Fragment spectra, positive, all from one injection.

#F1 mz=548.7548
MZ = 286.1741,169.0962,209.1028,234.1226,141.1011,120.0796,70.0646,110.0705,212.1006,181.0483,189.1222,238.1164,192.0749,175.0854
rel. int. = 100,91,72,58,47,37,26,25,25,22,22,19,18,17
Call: By mass alone: 169.0962 C8H13N2O2+, 141.1011 C7H13N2O+, 120.0796 C8H10N+, 110.0705 C5H8N3+, 70.0646 C4H8N+. Commonly read as 120.0796 (phenylalanine immonium), 110.0705 (histidine immonium), 70.0646 (proline immonium), though other structures fit. Eluted at 3.8 min.

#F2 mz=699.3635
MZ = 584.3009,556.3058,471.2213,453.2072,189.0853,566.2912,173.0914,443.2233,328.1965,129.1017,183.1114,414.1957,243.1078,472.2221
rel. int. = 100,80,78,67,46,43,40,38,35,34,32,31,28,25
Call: By mass alone: 173.0914 C7H13N2O3+, 129.1017 C6H13N2O+. Eluted at 3.8 min.

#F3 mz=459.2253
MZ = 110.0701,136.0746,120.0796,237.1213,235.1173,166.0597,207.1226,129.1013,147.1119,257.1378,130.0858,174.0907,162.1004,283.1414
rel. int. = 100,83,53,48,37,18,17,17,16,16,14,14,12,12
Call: By mass alone: 147.1119 C6H15N2O2+, 136.0746 C8H10NO+, 130.0858 C6H12NO2+, 129.1013 C6H13N2O+, 120.0796 C8H10N+, 110.0701 C5H8N3+. Commonly read as 136.0746 (tyrosine immonium), 120.0796 (phenylalanine immonium), 110.0701 (histidine immonium), though other structures fit. Tentative formulas, best first: C20H35N4O6S+ (score 0.13, explains 85%). Eluted at 3.8 min.

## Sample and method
Species: Acinonyx jubatus
Instrument: maXis
Treatment: diet change to new meat diet
Material: feces
Time: Pre-transition
Method: C18 positive ESI maXis
Health: healthy
Dataset: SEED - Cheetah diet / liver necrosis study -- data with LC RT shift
